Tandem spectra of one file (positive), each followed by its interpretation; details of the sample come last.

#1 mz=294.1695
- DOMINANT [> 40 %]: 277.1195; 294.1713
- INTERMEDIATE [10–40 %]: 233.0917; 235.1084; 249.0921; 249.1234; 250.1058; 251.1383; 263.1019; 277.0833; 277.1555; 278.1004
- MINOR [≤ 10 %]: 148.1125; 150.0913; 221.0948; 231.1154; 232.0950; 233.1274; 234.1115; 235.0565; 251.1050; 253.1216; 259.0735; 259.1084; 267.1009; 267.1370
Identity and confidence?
Likely metal adduct ion. (p = 0.71). Retention 2.1 min.

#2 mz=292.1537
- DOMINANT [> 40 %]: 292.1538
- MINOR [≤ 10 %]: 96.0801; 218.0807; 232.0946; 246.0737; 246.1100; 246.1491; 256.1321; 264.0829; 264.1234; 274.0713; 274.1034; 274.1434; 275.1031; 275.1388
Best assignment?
Tentative composition C16H22NO4+. Retention 2.1 min.

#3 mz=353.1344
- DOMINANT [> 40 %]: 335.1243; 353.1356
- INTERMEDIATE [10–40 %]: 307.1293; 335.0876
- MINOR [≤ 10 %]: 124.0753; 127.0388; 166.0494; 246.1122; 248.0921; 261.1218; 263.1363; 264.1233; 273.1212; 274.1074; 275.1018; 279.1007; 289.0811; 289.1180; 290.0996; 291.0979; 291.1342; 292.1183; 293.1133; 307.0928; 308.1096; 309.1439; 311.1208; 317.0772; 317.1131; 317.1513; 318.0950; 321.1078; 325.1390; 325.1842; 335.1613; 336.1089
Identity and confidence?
Losses from the precursor: 2 H2O to 317.1131, CO2 to 309.1439, C2H4O2 to 293.1133, CH2O2 + H2O to 289.1180. No formula scored well. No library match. Retention 2.1 min.

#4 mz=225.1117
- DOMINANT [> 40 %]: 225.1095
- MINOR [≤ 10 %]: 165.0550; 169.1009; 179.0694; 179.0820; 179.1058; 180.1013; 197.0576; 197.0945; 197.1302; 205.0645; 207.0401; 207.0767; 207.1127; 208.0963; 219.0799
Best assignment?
Losses from the precursor: CH2O2 to 179.1058, C2H6O to 179.0694. No formula scored well. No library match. Retention 2.1 min.

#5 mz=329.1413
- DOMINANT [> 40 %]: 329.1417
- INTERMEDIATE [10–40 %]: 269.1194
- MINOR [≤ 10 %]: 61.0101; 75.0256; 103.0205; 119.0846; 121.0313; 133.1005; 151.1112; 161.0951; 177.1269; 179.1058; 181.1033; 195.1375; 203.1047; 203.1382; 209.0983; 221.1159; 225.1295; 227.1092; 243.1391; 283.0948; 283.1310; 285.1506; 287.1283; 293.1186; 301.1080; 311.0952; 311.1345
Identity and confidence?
Losses from the precursor: CO2 to 285.1506, C2H4O2 to 269.1194. Ranked ion formulas (unconfirmed): C16H25O5S+ (score 0.89, explains 78%). The first would be C16H24O5S as [M+H]+. If C16H25O5S+: assigned ions: 301.1080 C14H21O5S+, 293.1186 C16H21O3S+, 285.1506 C15H25O3S+, 269.1194 C14H21O3S+, 227.1092 C12H19O2S+, 225.1295 C13H21OS+, 221.1159 C13H17O3+, 209.0983 C12H17OS+, 195.1375 C12H19O2+, 181.1033 C11H17S+, 179.1058 C11H15O2+, 177.1269 C12H17O+, 161.0951 C11H13O+, 151.1112 C10H15O+, 133.1005 C10H13+, 121.0313 C4H9O2S+, 119.0846 C9H11+, 103.0205 C4H7OS+, 75.0256 C3H7S+, 61.0101 C2H5S+. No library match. Retention 2.1 min.

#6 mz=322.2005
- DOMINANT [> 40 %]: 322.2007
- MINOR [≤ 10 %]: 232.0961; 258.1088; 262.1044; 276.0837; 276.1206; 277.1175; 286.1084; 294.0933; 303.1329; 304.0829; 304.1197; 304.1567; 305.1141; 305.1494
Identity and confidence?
Tentative composition C18H28NO4+. This scan alone may not settle the call. Retention 2.2 min.

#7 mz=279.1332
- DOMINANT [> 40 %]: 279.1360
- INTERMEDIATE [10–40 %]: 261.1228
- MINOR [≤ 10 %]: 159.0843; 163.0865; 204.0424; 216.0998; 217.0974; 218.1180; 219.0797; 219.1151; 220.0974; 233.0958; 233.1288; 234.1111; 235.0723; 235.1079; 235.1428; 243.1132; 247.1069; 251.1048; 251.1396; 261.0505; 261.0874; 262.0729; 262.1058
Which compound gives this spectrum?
Losses from the precursor: NH3 to 262.1058, H2O to 261.1228, CH4O to 247.1069, CO2 to 235.1428. No formula scored well. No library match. Retention 2.2 min.

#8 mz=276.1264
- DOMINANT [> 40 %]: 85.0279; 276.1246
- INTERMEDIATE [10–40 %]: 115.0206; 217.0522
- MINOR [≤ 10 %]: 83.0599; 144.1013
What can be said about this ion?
Tentative composition C12H22NO4S+. (p = 0.88). Retention 2.2 min.
Peak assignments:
85.0279: C4H5O2+
115.0206: C5H7OS+
144.1013: C7H14NO2+
217.0522: C9H13O4S+ (loss of C3H9N)
276.1246: C12H22NO4S+ (precursor)

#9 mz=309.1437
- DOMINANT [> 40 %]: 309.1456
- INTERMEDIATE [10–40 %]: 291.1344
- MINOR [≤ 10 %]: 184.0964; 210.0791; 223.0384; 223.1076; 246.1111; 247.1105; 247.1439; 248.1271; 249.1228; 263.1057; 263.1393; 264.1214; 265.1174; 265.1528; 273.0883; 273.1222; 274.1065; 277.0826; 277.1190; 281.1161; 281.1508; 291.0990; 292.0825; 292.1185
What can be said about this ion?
Losses from the precursor: 2 H2O to 273.1222, C2H4O2 to 249.1228. No formula scored well. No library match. Retention 2.2 min.

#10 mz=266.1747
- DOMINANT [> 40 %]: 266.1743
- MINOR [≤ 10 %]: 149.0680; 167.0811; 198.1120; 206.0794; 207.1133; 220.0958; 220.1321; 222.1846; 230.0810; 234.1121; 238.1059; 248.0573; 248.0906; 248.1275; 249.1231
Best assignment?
Composition C15H24NO3+; not identified further. This scan alone may not settle the call. Retention 2.2 min.

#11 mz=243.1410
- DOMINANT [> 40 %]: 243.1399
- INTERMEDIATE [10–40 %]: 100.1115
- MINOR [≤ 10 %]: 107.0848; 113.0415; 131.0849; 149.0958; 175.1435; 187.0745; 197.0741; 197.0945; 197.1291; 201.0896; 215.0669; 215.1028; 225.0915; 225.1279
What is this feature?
Low-mass fragments fit 107.0848 C8H11+. No formula scored well. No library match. Retention 2.3 min.

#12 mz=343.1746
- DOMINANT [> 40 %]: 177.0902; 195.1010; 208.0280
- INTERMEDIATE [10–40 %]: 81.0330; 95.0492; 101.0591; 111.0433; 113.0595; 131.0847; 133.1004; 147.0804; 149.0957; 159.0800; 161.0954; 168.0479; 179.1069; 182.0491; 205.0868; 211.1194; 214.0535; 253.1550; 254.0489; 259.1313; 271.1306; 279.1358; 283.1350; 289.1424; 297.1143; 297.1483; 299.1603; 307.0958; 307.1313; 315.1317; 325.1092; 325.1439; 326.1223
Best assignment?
Likely metal adduct ion. (p = 0.53). Retention 2.3 min.

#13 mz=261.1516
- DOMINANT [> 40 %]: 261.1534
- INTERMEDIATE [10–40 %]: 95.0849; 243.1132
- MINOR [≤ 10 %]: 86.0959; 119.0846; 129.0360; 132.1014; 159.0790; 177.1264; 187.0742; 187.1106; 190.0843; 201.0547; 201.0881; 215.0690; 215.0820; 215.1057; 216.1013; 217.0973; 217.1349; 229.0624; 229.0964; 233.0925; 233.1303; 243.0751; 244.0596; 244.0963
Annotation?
Low-mass fragments fit 132.1014 C6H14NO2+, 95.0849 C7H11+. No formula scored well. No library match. Retention 2.3 min.

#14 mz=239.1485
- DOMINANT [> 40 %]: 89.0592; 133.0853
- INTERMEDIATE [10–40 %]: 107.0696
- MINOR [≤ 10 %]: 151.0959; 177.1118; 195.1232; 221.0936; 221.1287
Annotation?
[M+H]+ of C10H22O6, probably pentaethylene glycol, OCCOCCOCCOCCOCCO. Class: Organooxygen compounds. (p = 0.83). Retention 2.4 min.
Ranked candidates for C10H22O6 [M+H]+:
pentaethylene glycol, OCCOCCOCCOCCOCCO: 83%
something else: 17%
Peak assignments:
89.0592: C4H9O2+ from *CCOCCO
107.0696: C4H11O3+ from *OCCOCCO
133.0853: C6H13O3+ from *CCOCCOCCO
151.0959: C6H15O4+ from *OCCOCCOCCO
177.1118: C8H17O4+ from *CCOCCOCCOCCO

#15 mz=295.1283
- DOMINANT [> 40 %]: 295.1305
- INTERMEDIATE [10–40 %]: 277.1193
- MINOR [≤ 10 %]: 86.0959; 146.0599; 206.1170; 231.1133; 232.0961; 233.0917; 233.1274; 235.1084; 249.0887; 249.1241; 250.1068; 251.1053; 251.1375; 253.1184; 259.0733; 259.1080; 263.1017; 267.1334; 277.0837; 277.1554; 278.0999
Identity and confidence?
Losses from the precursor: NH3 to 278.0999. Low-mass fragments fit 86.0959 C5H12N+. No formula scored well. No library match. Retention 2.4 min.

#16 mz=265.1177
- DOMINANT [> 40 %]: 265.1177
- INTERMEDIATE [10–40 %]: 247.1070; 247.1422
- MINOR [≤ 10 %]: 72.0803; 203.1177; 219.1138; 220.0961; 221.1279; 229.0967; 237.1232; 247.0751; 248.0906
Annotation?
C13H17N2O4+; most likely C13H16N2O4 as [M+H]+. No structure assigned. (p = 0.72). Retention 2.5 min.
Peak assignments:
72.0803: C4H10N+
203.1177: C12H15N2O+ (loss of CH2O3)
220.0961: C12H14NO3+ (loss of CH3NO)
221.1279: C12H17N2O2+ (loss of CO2)
229.0967: C13H13N2O2+ (loss of 2 H2O)
237.1232: C12H17N2O3+ (loss of CO)
247.1070: C13H15N2O3+ (loss of H2O)
248.0906: C13H14NO4+ (loss of NH3)
265.1177: C13H17N2O4+ (precursor)

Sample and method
Source given for the study: environmental samples
MS platform: LTQ Orbitrap Elite
Sample: method: positive mode DDA LC-MS/MS, LTQ Orbitrap Elite; extract: PPL solid-phase extraction; material: seawater dissolved organic matter; setting: coastal pier, diel sampling
Study: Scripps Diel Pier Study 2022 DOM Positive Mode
Tags: DOM, Non-targeted LC-MS/MS, marine, diel
